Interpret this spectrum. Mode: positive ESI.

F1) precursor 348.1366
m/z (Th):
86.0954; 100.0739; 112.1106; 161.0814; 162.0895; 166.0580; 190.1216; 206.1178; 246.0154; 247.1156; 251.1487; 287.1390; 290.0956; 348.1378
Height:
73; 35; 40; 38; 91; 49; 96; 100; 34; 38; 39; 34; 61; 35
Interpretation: Fragments with one fitting formula: 86.0954 C5H12N+.

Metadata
Sample origin: Homo sapiens
Acquired on: 6545 Q-TOF LC/MS
Data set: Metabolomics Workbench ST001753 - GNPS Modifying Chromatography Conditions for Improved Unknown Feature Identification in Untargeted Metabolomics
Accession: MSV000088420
